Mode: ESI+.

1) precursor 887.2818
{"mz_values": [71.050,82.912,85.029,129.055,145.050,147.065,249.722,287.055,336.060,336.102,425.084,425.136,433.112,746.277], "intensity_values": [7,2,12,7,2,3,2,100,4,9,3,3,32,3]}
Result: Peaks explained: 433.112 C21H21O10+, 287.055 C15H11O6+, 129.055 C6H9O3+, 85.029 C4H5O2+, 71.050 C4H7O+. [M+H]+ of C39H50O23; a weak lead is Astrasikokioside I, CC1OC(OCC2OC(Oc3c(-c4ccc(O)cc4)oc4cc(OC5OC(C)C(O)C(O)C5O)cc(O)c4c3=O)C(OC3OC(C)C(O)C(O)C3O)C(O)C2O)C(O)C(O)C1O or something close to it. Observed at 120 s.
Structure candidates for C39H50O23 [M+H]+, most likely first: Astrasikokioside I, CC1OC(OCC2OC(Oc3c(-c4ccc(O)cc4)oc4cc(OC5OC(C)C(O)C(O)C5O)cc(O)c4c3=O)C(OC3OC(C)C(O)C(O)C3O)C(O)C2O)C(O)C(O)C1O 27%; Kaempferol 3-isorhamninoside-7-rhamnoside, CC1OC(Oc2cc(O)c3c(=O)c(OC4OC(COC5OC(C)C(OC6OC(C)C(O)C(O)C6O)C(O)C5O)C(O)C(O)C4O)c(-c4ccc(O)cc4)oc3c2)C(O)C(O)C1O 7%; CC1OC(Oc2cc(O)c3c(=O)c(OC4OC(COC5OC(C)C(O)C(O)C5OC5OC(C)C(O)C(O)C5O)C(O)C(O)C4O)c(-c4ccc(O)cc4)oc3c2)C(O)C(O)C1O 4%; something else 62%

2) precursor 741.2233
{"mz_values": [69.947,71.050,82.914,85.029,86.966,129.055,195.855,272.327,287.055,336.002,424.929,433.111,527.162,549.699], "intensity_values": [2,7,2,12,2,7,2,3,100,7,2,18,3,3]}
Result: [M+H]+ of C33H40O19; a weak lead is CC1OC(Oc2c(-c3ccc(O)cc3)oc3cc(OC4OC(CO)C(O)C(O)C4OC4OC(C)C(O)C(O)C4O)cc(O)c3c2=O)C(O)C(O)C1O or something close to it. Observed at 202 s.
Structure candidates for C33H40O19 [M+H]+, most likely first: Kaempferol-3-Glucoside-2''-Rhamnoside-7-Rhamnoside, CC1OC(Oc2cc(O)c3c(=O)c(OC4OC(CO)C(O)C(O)C4OC4OC(C)C(O)C(O)C4O)c(-c4ccc(O)cc4)oc3c2)C(O)C(O)C1O 16%; CC1OC(Oc2cc(O)c3c(=O)c(OC4OC(C)C(O)C(O)C4OC4OC(CO)C(O)C(O)C4O)c(-c4ccc(O)cc4)oc3c2)C(O)C(O)C1O 10%; CC1OC(Oc2c(-c3ccc(O)cc3)oc3cc(OC4OC(CO)C(O)C(O)C4OC4OC(C)C(O)C(O)C4O)cc(O)c3c2=O)C(O)C(O)C1O 9%; CC1OC(Oc2cc(O)c3c(=O)c(OC4OC(C)C(OC5OC(CO)C(O)C(O)C5O)C(O)C4O)c(-c4ccc(O)cc4)oc3c2)C(O)C(O)C1O 8%; something else 57%

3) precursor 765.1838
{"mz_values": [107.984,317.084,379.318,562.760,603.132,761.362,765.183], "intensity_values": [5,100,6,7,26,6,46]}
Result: Losses from the precursor: C6H10O5 to 603.132. C32H38NaO20+; most likely C32H38O20 as [M+Na]+. No structure assigned. Observed at 205 s.
Structure candidates for C32H38O20 [M+Na]+, most likely first: O=c1c(OC2OC(CO)C(O)C(O)C2OC2OCC(O)C(O)C2O)c(-c2ccc(OC3OC(CO)C(O)C(O)C3O)cc2)oc2cc(O)cc(O)c12 20%; O=c1c(OC2OC(COC3OCC(O)C(O)C3O)C(O)C(O)C2O)c(-c2ccc(O)cc2)oc2cc(OC3OC(CO)C(O)C(O)C3O)cc(O)c12 7%; O=c1c(OC2OC(CO)C(O)C(O)C2OC2OC(CO)C(O)C2O)c(-c2ccc(O)cc2)oc2cc(OC3OC(CO)C(O)C(O)C3O)cc(O)c12 (in silico) 3%; O=c1c(OC2OC(COC3OC(CO)C(O)C3O)C(O)C(O)C2O)c(-c2ccc(OC3OC(CO)C(O)C(O)C3O)cc2)oc2cc(O)cc(O)c12 (in silico) 3%; something else 67%

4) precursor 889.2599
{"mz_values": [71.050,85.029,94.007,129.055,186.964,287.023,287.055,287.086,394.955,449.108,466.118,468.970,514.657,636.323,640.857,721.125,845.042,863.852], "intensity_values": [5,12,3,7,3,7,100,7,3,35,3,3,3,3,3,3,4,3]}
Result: Main product ions: 449.108 C21H21O11+, 287.055 C15H11O6+, 85.029 C4H5O2+. [M+H]+ of C38H48O24; a weak lead is CC1OC(OCC2OC(Oc3c(-c4ccc(O)cc4)oc4cc(OC5OC(CO)C(O)C(O)C5O)cc(O)c4c3=O)C(OC3OCC(O)C(O)C3O)C(O)C2O)C(O)C(O)C1O or something close to it. Observed at 205 s.

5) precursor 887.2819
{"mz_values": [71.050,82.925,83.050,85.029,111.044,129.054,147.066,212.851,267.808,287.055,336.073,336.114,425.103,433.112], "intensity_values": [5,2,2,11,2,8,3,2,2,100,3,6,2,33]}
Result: Assigned ions: 433.112 C21H21O10+, 287.055 C15H11O6+, 85.029 C4H5O2+. [M+H]+ of C39H50O23; a weak lead is Astrasikokioside I, CC1OC(OCC2OC(Oc3c(-c4ccc(O)cc4)oc4cc(OC5OC(C)C(O)C(O)C5O)cc(O)c4c3=O)C(OC3OC(C)C(O)C(O)C3O)C(O)C2O)C(O)C(O)C1O or something close to it. Likely class: Flavonoids. Observed at 118 s.
Structure candidates for C39H50O23 [M+H]+, most likely first: Astrasikokioside I, CC1OC(OCC2OC(Oc3c(-c4ccc(O)cc4)oc4cc(OC5OC(C)C(O)C(O)C5O)cc(O)c4c3=O)C(OC3OC(C)C(O)C(O)C3O)C(O)C2O)C(O)C(O)C1O 27%; Kaempferol 3-isorhamninoside-7-rhamnoside, CC1OC(Oc2cc(O)c3c(=O)c(OC4OC(COC5OC(C)C(OC6OC(C)C(O)C(O)C6O)C(O)C5O)C(O)C(O)C4O)c(-c4ccc(O)cc4)oc3c2)C(O)C(O)C1O 7%; CC1OC(Oc2cc(O)c3c(=O)c(OC4OC(COC5OC(C)C(O)C(O)C5OC5OC(C)C(O)C(O)C5O)C(O)C(O)C4O)c(-c4ccc(O)cc4)oc3c2)C(O)C(O)C1O 4%; something else 62%

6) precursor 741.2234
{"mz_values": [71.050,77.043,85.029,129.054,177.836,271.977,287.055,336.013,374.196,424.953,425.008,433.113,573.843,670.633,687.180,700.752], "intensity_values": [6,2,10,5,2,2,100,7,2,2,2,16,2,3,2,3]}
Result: Fragments: 433.113 C21H21O10+, 287.055 C15H11O6+, 85.029 C4H5O2+, 71.050 C4H7O+. [M+H]+ of C33H40O19; a weak lead is CC1OC(Oc2c(-c3ccc(O)cc3)oc3cc(OC4OC(CO)C(O)C(O)C4OC4OC(C)C(O)C(O)C4O)cc(O)c3c2=O)C(O)C(O)C1O or something close to it. Observed at 202 s.
Structure candidates for C33H40O19 [M+H]+, most likely first: Kaempferol-3-Glucoside-2''-Rhamnoside-7-Rhamnoside, CC1OC(Oc2cc(O)c3c(=O)c(OC4OC(CO)C(O)C(O)C4OC4OC(C)C(O)C(O)C4O)c(-c4ccc(O)cc4)oc3c2)C(O)C(O)C1O 16%; CC1OC(Oc2cc(O)c3c(=O)c(OC4OC(C)C(O)C(O)C4OC4OC(CO)C(O)C(O)C4O)c(-c4ccc(O)cc4)oc3c2)C(O)C(O)C1O 10%; CC1OC(Oc2c(-c3ccc(O)cc3)oc3cc(OC4OC(CO)C(O)C(O)C4OC4OC(C)C(O)C(O)C4O)cc(O)c3c2=O)C(O)C(O)C1O 9%; CC1OC(Oc2cc(O)c3c(=O)c(OC4OC(C)C(OC5OC(CO)C(O)C(O)C5O)C(O)C4O)c(-c4ccc(O)cc4)oc3c2)C(O)C(O)C1O 8%; something else 57%

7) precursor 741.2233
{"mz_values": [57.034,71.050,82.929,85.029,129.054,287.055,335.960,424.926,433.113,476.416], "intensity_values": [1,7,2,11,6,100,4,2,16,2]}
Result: Main product ions: 433.113 C21H21O10+, 287.055 C15H11O6+, 85.029 C4H5O2+, 71.050 C4H7O+. [M+H]+ of C33H40O19; a weak lead is CC1OC(Oc2c(-c3ccc(O)cc3)oc3cc(OC4OC(CO)C(O)C(O)C4OC4OC(C)C(O)C(O)C4O)cc(O)c3c2=O)C(O)C(O)C1O or something close to it. Observed at 209 s.
Structure candidates for C33H40O19 [M+H]+, most likely first: Kaempferol-3-Glucoside-2''-Rhamnoside-7-Rhamnoside, CC1OC(Oc2cc(O)c3c(=O)c(OC4OC(CO)C(O)C(O)C4OC4OC(C)C(O)C(O)C4O)c(-c4ccc(O)cc4)oc3c2)C(O)C(O)C1O 16%; CC1OC(Oc2cc(O)c3c(=O)c(OC4OC(C)C(O)C(O)C4OC4OC(CO)C(O)C(O)C4O)c(-c4ccc(O)cc4)oc3c2)C(O)C(O)C1O 10%; CC1OC(Oc2c(-c3ccc(O)cc3)oc3cc(OC4OC(CO)C(O)C(O)C4OC4OC(C)C(O)C(O)C4O)cc(O)c3c2=O)C(O)C(O)C1O 9%; CC1OC(Oc2cc(O)c3c(=O)c(OC4OC(C)C(OC5OC(CO)C(O)C(O)C5O)C(O)C4O)c(-c4ccc(O)cc4)oc3c2)C(O)C(O)C1O 8%; something else 57%

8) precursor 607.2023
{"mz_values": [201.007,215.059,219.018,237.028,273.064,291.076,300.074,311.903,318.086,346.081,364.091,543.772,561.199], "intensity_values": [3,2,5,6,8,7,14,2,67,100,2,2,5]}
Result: Best ion formula, uncertain: C27H36NaO14+. This scan alone may not settle the call. Much of the strong signal is not assigned to this ion. Observed at 193 s.

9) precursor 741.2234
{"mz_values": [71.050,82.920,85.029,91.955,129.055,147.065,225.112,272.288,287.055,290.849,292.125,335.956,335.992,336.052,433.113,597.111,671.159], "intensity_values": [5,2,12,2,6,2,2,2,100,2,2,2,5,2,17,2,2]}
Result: Main product ions: 433.113 C21H21O10+, 287.055 C15H11O6+, 129.055 C6H9O3+, 85.029 C4H5O2+. [M+H]+ of C33H40O19; a weak lead is CC1OC(Oc2c(-c3ccc(O)cc3)oc3cc(OC4OC(CO)C(O)C(O)C4OC4OC(C)C(O)C(O)C4O)cc(O)c3c2=O)C(O)C(O)C1O or something close to it. Observed at 207 s.
Structure candidates for C33H40O19 [M+H]+, most likely first: Kaempferol-3-Glucoside-2''-Rhamnoside-7-Rhamnoside, CC1OC(Oc2cc(O)c3c(=O)c(OC4OC(CO)C(O)C(O)C4OC4OC(C)C(O)C(O)C4O)c(-c4ccc(O)cc4)oc3c2)C(O)C(O)C1O 16%; CC1OC(Oc2cc(O)c3c(=O)c(OC4OC(C)C(O)C(O)C4OC4OC(CO)C(O)C(O)C4O)c(-c4ccc(O)cc4)oc3c2)C(O)C(O)C1O 10%; CC1OC(Oc2c(-c3ccc(O)cc3)oc3cc(OC4OC(CO)C(O)C(O)C4OC4OC(C)C(O)C(O)C4O)cc(O)c3c2=O)C(O)C(O)C1O 9%; CC1OC(Oc2cc(O)c3c(=O)c(OC4OC(C)C(OC5OC(CO)C(O)C(O)C5O)C(O)C4O)c(-c4ccc(O)cc4)oc3c2)C(O)C(O)C1O 8%; something else 57%

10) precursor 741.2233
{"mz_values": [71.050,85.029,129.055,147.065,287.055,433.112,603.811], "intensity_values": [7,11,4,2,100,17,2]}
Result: [M+H]+ of C33H40O19; a weak lead is CC1OC(Oc2c(-c3ccc(O)cc3)oc3cc(OC4OC(CO)C(O)C(O)C4OC4OC(C)C(O)C(O)C4O)cc(O)c3c2=O)C(O)C(O)C1O or something close to it. Likely class: Flavonoids. Observed at 208 s.
Structure candidates for C33H40O19 [M+H]+, most likely first: Kaempferol-3-Glucoside-2''-Rhamnoside-7-Rhamnoside, CC1OC(Oc2cc(O)c3c(=O)c(OC4OC(CO)C(O)C(O)C4OC4OC(C)C(O)C(O)C4O)c(-c4ccc(O)cc4)oc3c2)C(O)C(O)C1O 16%; CC1OC(Oc2cc(O)c3c(=O)c(OC4OC(C)C(O)C(O)C4OC4OC(CO)C(O)C(O)C4O)c(-c4ccc(O)cc4)oc3c2)C(O)C(O)C1O 10%; CC1OC(Oc2c(-c3ccc(O)cc3)oc3cc(OC4OC(CO)C(O)C(O)C4OC4OC(C)C(O)C(O)C4O)cc(O)c3c2=O)C(O)C(O)C1O 9%; CC1OC(Oc2cc(O)c3c(=O)c(OC4OC(C)C(OC5OC(CO)C(O)C(O)C5O)C(O)C4O)c(-c4ccc(O)cc4)oc3c2)C(O)C(O)C1O 8%; something else 57%

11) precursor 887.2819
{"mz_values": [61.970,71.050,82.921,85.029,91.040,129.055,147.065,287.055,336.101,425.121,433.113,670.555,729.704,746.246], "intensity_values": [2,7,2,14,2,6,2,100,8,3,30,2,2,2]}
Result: Fragment formulas: 433.113 C21H21O10+, 287.055 C15H11O6+, 85.029 C4H5O2+, 71.050 C4H7O+. [M+H]+ of C39H50O23; a weak lead is Astrasikokioside I, CC1OC(OCC2OC(Oc3c(-c4ccc(O)cc4)oc4cc(OC5OC(C)C(O)C(O)C5O)cc(O)c4c3=O)C(OC3OC(C)C(O)C(O)C3O)C(O)C2O)C(O)C(O)C1O or something close to it. Likely class: Flavonoids. Observed at 119 s.
Structure candidates for C39H50O23 [M+H]+, most likely first: Astrasikokioside I, CC1OC(OCC2OC(Oc3c(-c4ccc(O)cc4)oc4cc(OC5OC(C)C(O)C(O)C5O)cc(O)c4c3=O)C(OC3OC(C)C(O)C(O)C3O)C(O)C2O)C(O)C(O)C1O 27%; Kaempferol 3-isorhamninoside-7-rhamnoside, CC1OC(Oc2cc(O)c3c(=O)c(OC4OC(COC5OC(C)C(OC6OC(C)C(O)C(O)C6O)C(O)C5O)C(O)C(O)C4O)c(-c4ccc(O)cc4)oc3c2)C(O)C(O)C1O 7%; CC1OC(Oc2cc(O)c3c(=O)c(OC4OC(COC5OC(C)C(O)C(O)C5OC5OC(C)C(O)C(O)C5O)C(O)C(O)C4O)c(-c4ccc(O)cc4)oc3c2)C(O)C(O)C1O 4%; something else 62%

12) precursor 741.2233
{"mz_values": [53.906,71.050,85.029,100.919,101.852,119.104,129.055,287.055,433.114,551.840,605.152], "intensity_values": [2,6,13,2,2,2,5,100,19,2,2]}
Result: Assigned ions: 433.114 C21H21O10+, 287.055 C15H11O6+, 129.055 C6H9O3+, 85.029 C4H5O2+, 71.050 C4H7O+. [M+H]+ of C33H40O19; a weak lead is CC1OC(Oc2c(-c3ccc(O)cc3)oc3cc(OC4OC(CO)C(O)C(O)C4OC4OC(C)C(O)C(O)C4O)cc(O)c3c2=O)C(O)C(O)C1O or something close to it. Observed at 203 s.
Structure candidates for C33H40O19 [M+H]+, most likely first: Kaempferol-3-Glucoside-2''-Rhamnoside-7-Rhamnoside, CC1OC(Oc2cc(O)c3c(=O)c(OC4OC(CO)C(O)C(O)C4OC4OC(C)C(O)C(O)C4O)c(-c4ccc(O)cc4)oc3c2)C(O)C(O)C1O 16%; CC1OC(Oc2cc(O)c3c(=O)c(OC4OC(C)C(O)C(O)C4OC4OC(CO)C(O)C(O)C4O)c(-c4ccc(O)cc4)oc3c2)C(O)C(O)C1O 10%; CC1OC(Oc2c(-c3ccc(O)cc3)oc3cc(OC4OC(CO)C(O)C(O)C4OC4OC(C)C(O)C(O)C4O)cc(O)c3c2=O)C(O)C(O)C1O 9%; CC1OC(Oc2cc(O)c3c(=O)c(OC4OC(C)C(OC5OC(CO)C(O)C(O)C5O)C(O)C4O)c(-c4ccc(O)cc4)oc3c2)C(O)C(O)C1O 8%; something else 57%

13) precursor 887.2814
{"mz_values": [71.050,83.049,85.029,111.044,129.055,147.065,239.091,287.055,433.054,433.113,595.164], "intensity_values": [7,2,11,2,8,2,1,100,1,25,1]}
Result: Assigned ions: 433.113 C21H21O10+, 287.055 C15H11O6+, 129.055 C6H9O3+, 85.029 C4H5O2+. [M+H]+ of C39H50O23; a weak lead is Astrasikokioside I, CC1OC(OCC2OC(Oc3c(-c4ccc(O)cc4)oc4cc(OC5OC(C)C(O)C(O)C5O)cc(O)c4c3=O)C(OC3OC(C)C(O)C(O)C3O)C(O)C2O)C(O)C(O)C1O or something close to it. Likely class: Flavonoids. Observed at 223 s.
Structure candidates for C39H50O23 [M+H]+, most likely first: Astrasikokioside I, CC1OC(OCC2OC(Oc3c(-c4ccc(O)cc4)oc4cc(OC5OC(C)C(O)C(O)C5O)cc(O)c4c3=O)C(OC3OC(C)C(O)C(O)C3O)C(O)C2O)C(O)C(O)C1O 27%; Kaempferol 3-isorhamninoside-7-rhamnoside, CC1OC(Oc2cc(O)c3c(=O)c(OC4OC(COC5OC(C)C(OC6OC(C)C(O)C(O)C6O)C(O)C5O)C(O)C(O)C4O)c(-c4ccc(O)cc4)oc3c2)C(O)C(O)C1O 7%; CC1OC(Oc2cc(O)c3c(=O)c(OC4OC(COC5OC(C)C(O)C(O)C5OC5OC(C)C(O)C(O)C5O)C(O)C(O)C4O)c(-c4ccc(O)cc4)oc3c2)C(O)C(O)C1O 4%; something else 62%

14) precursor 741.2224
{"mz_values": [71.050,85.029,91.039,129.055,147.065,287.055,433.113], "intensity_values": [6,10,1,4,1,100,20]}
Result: Fragments: 433.113 C21H21O10+, 287.055 C15H11O6+, 85.029 C4H5O2+. [M+H]+ of C33H40O19; a weak lead is CC1OC(Oc2c(-c3ccc(O)cc3)oc3cc(OC4OC(CO)C(O)C(O)C4OC4OC(C)C(O)C(O)C4O)cc(O)c3c2=O)C(O)C(O)C1O or something close to it. Observed at 224 s.
Structure candidates for C33H40O19 [M+H]+, most likely first: Kaempferol-3-Glucoside-2''-Rhamnoside-7-Rhamnoside, CC1OC(Oc2cc(O)c3c(=O)c(OC4OC(CO)C(O)C(O)C4OC4OC(C)C(O)C(O)C4O)c(-c4ccc(O)cc4)oc3c2)C(O)C(O)C1O 16%; CC1OC(Oc2cc(O)c3c(=O)c(OC4OC(C)C(O)C(O)C4OC4OC(CO)C(O)C(O)C4O)c(-c4ccc(O)cc4)oc3c2)C(O)C(O)C1O 10%; CC1OC(Oc2c(-c3ccc(O)cc3)oc3cc(OC4OC(CO)C(O)C(O)C4OC4OC(C)C(O)C(O)C4O)cc(O)c3c2=O)C(O)C(O)C1O 9%; CC1OC(Oc2cc(O)c3c(=O)c(OC4OC(C)C(OC5OC(CO)C(O)C(O)C5O)C(O)C4O)c(-c4ccc(O)cc4)oc3c2)C(O)C(O)C1O 8%; something else 57%

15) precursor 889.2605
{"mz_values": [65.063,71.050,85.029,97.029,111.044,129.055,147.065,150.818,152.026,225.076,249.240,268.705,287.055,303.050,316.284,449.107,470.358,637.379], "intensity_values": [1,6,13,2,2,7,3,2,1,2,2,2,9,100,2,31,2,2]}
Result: Fragment formulas: 449.107 C21H21O11+, 303.050 C15H11O7+, 85.029 C4H5O2+. [M+H]+ of C38H48O24; a weak lead is CC1OC(OCC2OC(Oc3c(-c4ccc(O)c(O)c4)oc4cc(OC5OC(C)C(O)C(O)C5O)cc(O)c4c3=O)C(OC3OCC(O)C(O)C3O)C(O)C2O)C(O)C(O)C1O or something close to it. Observed at 222 s.

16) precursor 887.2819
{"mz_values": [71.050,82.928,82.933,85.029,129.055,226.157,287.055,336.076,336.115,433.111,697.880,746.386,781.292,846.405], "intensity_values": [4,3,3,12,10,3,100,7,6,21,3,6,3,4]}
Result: Fragments: 433.111 C21H21O10+, 287.055 C15H11O6+, 129.055 C6H9O3+, 85.029 C4H5O2+. [M+H]+ of C39H50O23; a weak lead is Astrasikokioside I, CC1OC(OCC2OC(Oc3c(-c4ccc(O)cc4)oc4cc(OC5OC(C)C(O)C(O)C5O)cc(O)c4c3=O)C(OC3OC(C)C(O)C(O)C3O)C(O)C2O)C(O)C(O)C1O or something close to it. Likely class: Flavonoids. Observed at 120 s.
Structure candidates for C39H50O23 [M+H]+, most likely first: Astrasikokioside I, CC1OC(OCC2OC(Oc3c(-c4ccc(O)cc4)oc4cc(OC5OC(C)C(O)C(O)C5O)cc(O)c4c3=O)C(OC3OC(C)C(O)C(O)C3O)C(O)C2O)C(O)C(O)C1O 27%; Kaempferol 3-isorhamninoside-7-rhamnoside, CC1OC(Oc2cc(O)c3c(=O)c(OC4OC(COC5OC(C)C(OC6OC(C)C(O)C(O)C6O)C(O)C5O)C(O)C(O)C4O)c(-c4ccc(O)cc4)oc3c2)C(O)C(O)C1O 7%; CC1OC(Oc2cc(O)c3c(=O)c(OC4OC(COC5OC(C)C(O)C(O)C5OC5OC(C)C(O)C(O)C5O)C(O)C(O)C4O)c(-c4ccc(O)cc4)oc3c2)C(O)C(O)C1O 4%; something else 62%

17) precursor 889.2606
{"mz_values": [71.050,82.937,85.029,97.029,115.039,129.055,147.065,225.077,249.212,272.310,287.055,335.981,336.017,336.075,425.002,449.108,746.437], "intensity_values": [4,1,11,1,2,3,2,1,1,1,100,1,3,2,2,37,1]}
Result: Peaks explained: 449.108 C21H21O11+, 287.055 C15H11O6+, 85.029 C4H5O2+, 71.050 C4H7O+. [M+H]+ of C38H48O24; a weak lead is CC1OC(OCC2OC(Oc3c(-c4ccc(O)cc4)oc4cc(OC5OC(CO)C(O)C(O)C5O)cc(O)c4c3=O)C(OC3OCC(O)C(O)C3O)C(O)C2O)C(O)C(O)C1O or something close to it. Observed at 203 s.

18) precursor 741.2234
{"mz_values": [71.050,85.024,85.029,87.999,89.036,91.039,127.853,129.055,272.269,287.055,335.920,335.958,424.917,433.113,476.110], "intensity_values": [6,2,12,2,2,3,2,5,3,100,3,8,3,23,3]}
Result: Assigned ions: 433.113 C21H21O10+, 287.055 C15H11O6+, 85.029 C4H5O2+, 71.050 C4H7O+. [M+H]+ of C33H40O19; a weak lead is CC1OC(Oc2c(-c3ccc(O)cc3)oc3cc(OC4OC(CO)C(O)C(O)C4OC4OC(C)C(O)C(O)C4O)cc(O)c3c2=O)C(O)C(O)C1O or something close to it. Observed at 212 s.
Structure candidates for C33H40O19 [M+H]+, most likely first: CC1OC(Oc2cc(O)c3c(=O)c(OC4OC(C)C(O)C(O)C4OC4OC(CO)C(O)C(O)C4O)c(-c4ccc(O)cc4)oc3c2)C(O)C(O)C1O 13%; CC1OC(Oc2cc(O)c3c(=O)c(OC4OC(C)C(OC5OC(CO)C(O)C(O)C5O)C(O)C4O)c(-c4ccc(O)cc4)oc3c2)C(O)C(O)C1O 13%; Kaempferol-3-Glucoside-2''-Rhamnoside-7-Rhamnoside, CC1OC(Oc2cc(O)c3c(=O)c(OC4OC(CO)C(O)C(O)C4OC4OC(C)C(O)C(O)C4O)c(-c4ccc(O)cc4)oc3c2)C(O)C(O)C1O 8%; CC1OC(Oc2c(-c3ccc(O)cc3)oc3cc(OC4OC(CO)C(O)C(O)C4OC4OC(C)C(O)C(O)C4O)cc(O)c3c2=O)C(O)C(O)C1O 8%; something else 58%

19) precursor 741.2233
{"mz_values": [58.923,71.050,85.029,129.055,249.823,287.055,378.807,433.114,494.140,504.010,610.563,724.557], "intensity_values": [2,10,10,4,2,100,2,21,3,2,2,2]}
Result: Fragments: 433.114 C21H21O10+, 287.055 C15H11O6+, 71.050 C4H7O+. [M+H]+ of C33H40O19; a weak lead is CC1OC(Oc2c(-c3ccc(O)cc3)oc3cc(OC4OC(CO)C(O)C(O)C4OC4OC(C)C(O)C(O)C4O)cc(O)c3c2=O)C(O)C(O)C1O or something close to it. Likely class: Flavonoids. Observed at 203 s.
Structure candidates for C33H40O19 [M+H]+, most likely first: Kaempferol-3-Glucoside-2''-Rhamnoside-7-Rhamnoside, CC1OC(Oc2cc(O)c3c(=O)c(OC4OC(CO)C(O)C(O)C4OC4OC(C)C(O)C(O)C4O)c(-c4ccc(O)cc4)oc3c2)C(O)C(O)C1O 16%; CC1OC(Oc2cc(O)c3c(=O)c(OC4OC(C)C(O)C(O)C4OC4OC(CO)C(O)C(O)C4O)c(-c4ccc(O)cc4)oc3c2)C(O)C(O)C1O 10%; CC1OC(Oc2c(-c3ccc(O)cc3)oc3cc(OC4OC(CO)C(O)C(O)C4OC4OC(C)C(O)C(O)C4O)cc(O)c3c2=O)C(O)C(O)C1O 9%; CC1OC(Oc2cc(O)c3c(=O)c(OC4OC(C)C(OC5OC(CO)C(O)C(O)C5O)C(O)C4O)c(-c4ccc(O)cc4)oc3c2)C(O)C(O)C1O 8%; something else 57%

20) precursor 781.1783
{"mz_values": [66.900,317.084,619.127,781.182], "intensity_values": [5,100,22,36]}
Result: Losses from the precursor: C6H10O5 to 619.127. [M+Na]+ of C32H38O21; a weak lead is Peltatoside 7-O-beta-glucopyranoside, O=c1c(OC2OC(COC3OCC(O)C(O)C3O)C(O)C(O)C2O)c(-c2ccc(O)c(O)c2)oc2cc(OC3OC(CO)C(O)C(O)C3O)cc(O)c12 or something close to it. Likely class: Flavonoids. Observed at 196 s.
Structure candidates for C32H38O21 [M+Na]+, most likely first: Peltatoside 7-O-beta-glucopyranoside, O=c1c(OC2OC(COC3OCC(O)C(O)C3O)C(O)C(O)C2O)c(-c2ccc(O)c(O)c2)oc2cc(OC3OC(CO)C(O)C(O)C3O)cc(O)c12 37%; O=c1c(OC2OC(CO)C(O)C(O)C2OC2OCC(O)C(O)C2O)c(-c2ccc(O)c(OC3OC(CO)C(O)C(O)C3O)c2)oc2cc(O)cc(O)c12 8%; O=c1c(OC2OC(CO)C(O)C(O)C2OC2OCC(O)(CO)C2O)c(-c2ccc(O)c(O)c2)oc2cc(OC3OC(CO)C(O)C(O)C3O)cc(O)c12 6%; O=c1c(OC2OC(CO)C(O)C(O)C2OC2OCC(O)C(O)C2O)c(-c2ccc(O)c(O)c2)oc2cc(OC3OC(CO)C(O)C(O)C3O)cc(O)c12 6%; something else 43%

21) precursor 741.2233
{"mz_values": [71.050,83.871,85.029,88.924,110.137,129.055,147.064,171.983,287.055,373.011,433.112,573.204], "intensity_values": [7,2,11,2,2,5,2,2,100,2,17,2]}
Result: [M+H]+ of C33H40O19; a weak lead is CC1OC(Oc2c(-c3ccc(O)cc3)oc3cc(OC4OC(CO)C(O)C(O)C4OC4OC(C)C(O)C(O)C4O)cc(O)c3c2=O)C(O)C(O)C1O or something close to it. Observed at 206 s.
Structure candidates for C33H40O19 [M+H]+, most likely first: Kaempferol-3-Glucoside-2''-Rhamnoside-7-Rhamnoside, CC1OC(Oc2cc(O)c3c(=O)c(OC4OC(CO)C(O)C(O)C4OC4OC(C)C(O)C(O)C4O)c(-c4ccc(O)cc4)oc3c2)C(O)C(O)C1O 16%; CC1OC(Oc2cc(O)c3c(=O)c(OC4OC(C)C(O)C(O)C4OC4OC(CO)C(O)C(O)C4O)c(-c4ccc(O)cc4)oc3c2)C(O)C(O)C1O 10%; CC1OC(Oc2c(-c3ccc(O)cc3)oc3cc(OC4OC(CO)C(O)C(O)C4OC4OC(C)C(O)C(O)C4O)cc(O)c3c2=O)C(O)C(O)C1O 9%; CC1OC(Oc2cc(O)c3c(=O)c(OC4OC(C)C(OC5OC(CO)C(O)C(O)C5O)C(O)C4O)c(-c4ccc(O)cc4)oc3c2)C(O)C(O)C1O 8%; something else 57%

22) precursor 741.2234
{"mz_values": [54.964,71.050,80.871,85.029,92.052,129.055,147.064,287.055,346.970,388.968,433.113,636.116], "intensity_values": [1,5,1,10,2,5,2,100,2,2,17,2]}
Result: Main product ions: 433.113 C21H21O10+, 287.055 C15H11O6+, 85.029 C4H5O2+. [M+H]+ of C33H40O19; a weak lead is CC1OC(Oc2c(-c3ccc(O)cc3)oc3cc(OC4OC(CO)C(O)C(O)C4OC4OC(C)C(O)C(O)C4O)cc(O)c3c2=O)C(O)C(O)C1O or something close to it. Likely class: Flavonoids. Observed at 210 s.
Structure candidates for C33H40O19 [M+H]+, most likely first: Kaempferol-3-Glucoside-2''-Rhamnoside-7-Rhamnoside, CC1OC(Oc2cc(O)c3c(=O)c(OC4OC(CO)C(O)C(O)C4OC4OC(C)C(O)C(O)C4O)c(-c4ccc(O)cc4)oc3c2)C(O)C(O)C1O 16%; CC1OC(Oc2cc(O)c3c(=O)c(OC4OC(C)C(O)C(O)C4OC4OC(CO)C(O)C(O)C4O)c(-c4ccc(O)cc4)oc3c2)C(O)C(O)C1O 10%; CC1OC(Oc2c(-c3ccc(O)cc3)oc3cc(OC4OC(CO)C(O)C(O)C4OC4OC(C)C(O)C(O)C4O)cc(O)c3c2=O)C(O)C(O)C1O 9%; CC1OC(Oc2cc(O)c3c(=O)c(OC4OC(C)C(OC5OC(CO)C(O)C(O)C5O)C(O)C4O)c(-c4ccc(O)cc4)oc3c2)C(O)C(O)C1O 8%; something else 57%

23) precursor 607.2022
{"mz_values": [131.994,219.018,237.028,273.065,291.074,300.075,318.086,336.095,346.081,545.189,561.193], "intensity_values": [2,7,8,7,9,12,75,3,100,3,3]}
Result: Best ion formula, uncertain: C27H36NaO14+. This scan alone may not settle the call. Much of the strong signal is not assigned to this ion. Observed at 194 s.

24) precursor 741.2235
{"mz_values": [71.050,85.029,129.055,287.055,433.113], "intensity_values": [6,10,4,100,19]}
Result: Fragment formulas: 433.113 C21H21O10+, 287.055 C15H11O6+. [M+H]+ of C33H40O19; a weak lead is CC1OC(Oc2c(-c3ccc(O)cc3)oc3cc(OC4OC(CO)C(O)C(O)C4OC4OC(C)C(O)C(O)C4O)cc(O)c3c2=O)C(O)C(O)C1O or something close to it. Observed at 223 s.
Structure candidates for C33H40O19 [M+H]+, most likely first: Kaempferol-3-Glucoside-2''-Rhamnoside-7-Rhamnoside, CC1OC(Oc2cc(O)c3c(=O)c(OC4OC(CO)C(O)C(O)C4OC4OC(C)C(O)C(O)C4O)c(-c4ccc(O)cc4)oc3c2)C(O)C(O)C1O 16%; CC1OC(Oc2cc(O)c3c(=O)c(OC4OC(C)C(O)C(O)C4OC4OC(CO)C(O)C(O)C4O)c(-c4ccc(O)cc4)oc3c2)C(O)C(O)C1O 10%; CC1OC(Oc2c(-c3ccc(O)cc3)oc3cc(OC4OC(CO)C(O)C(O)C4OC4OC(C)C(O)C(O)C4O)cc(O)c3c2=O)C(O)C(O)C1O 9%; CC1OC(Oc2cc(O)c3c(=O)c(OC4OC(C)C(OC5OC(CO)C(O)C(O)C5O)C(O)C4O)c(-c4ccc(O)cc4)oc3c2)C(O)C(O)C1O 8%; something else 57%

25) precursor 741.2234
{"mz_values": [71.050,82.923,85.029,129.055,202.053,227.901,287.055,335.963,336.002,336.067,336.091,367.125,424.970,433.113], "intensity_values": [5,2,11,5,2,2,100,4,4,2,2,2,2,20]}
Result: Fragments: 433.113 C21H21O10+, 287.055 C15H11O6+, 85.029 C4H5O2+. [M+H]+ of C33H40O19; a weak lead is CC1OC(Oc2c(-c3ccc(O)cc3)oc3cc(OC4OC(CO)C(O)C(O)C4OC4OC(C)C(O)C(O)C4O)cc(O)c3c2=O)C(O)C(O)C1O or something close to it. Observed at 208 s.
Structure candidates for C33H40O19 [M+H]+, most likely first: Kaempferol-3-Glucoside-2''-Rhamnoside-7-Rhamnoside, CC1OC(Oc2cc(O)c3c(=O)c(OC4OC(CO)C(O)C(O)C4OC4OC(C)C(O)C(O)C4O)c(-c4ccc(O)cc4)oc3c2)C(O)C(O)C1O 16%; CC1OC(Oc2cc(O)c3c(=O)c(OC4OC(C)C(O)C(O)C4OC4OC(CO)C(O)C(O)C4O)c(-c4ccc(O)cc4)oc3c2)C(O)C(O)C1O 10%; CC1OC(Oc2c(-c3ccc(O)cc3)oc3cc(OC4OC(CO)C(O)C(O)C4OC4OC(C)C(O)C(O)C4O)cc(O)c3c2=O)C(O)C(O)C1O 9%; CC1OC(Oc2cc(O)c3c(=O)c(OC4OC(C)C(OC5OC(CO)C(O)C(O)C5O)C(O)C4O)c(-c4ccc(O)cc4)oc3c2)C(O)C(O)C1O 8%; something else 57%

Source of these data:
Sample origin: Trifolium repens
Instrument: Orbitrap Fusion
Study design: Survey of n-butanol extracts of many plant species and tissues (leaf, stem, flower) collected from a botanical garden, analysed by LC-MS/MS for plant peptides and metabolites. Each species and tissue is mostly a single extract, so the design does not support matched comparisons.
Setting: botanical garden, adult live plants
Dataset: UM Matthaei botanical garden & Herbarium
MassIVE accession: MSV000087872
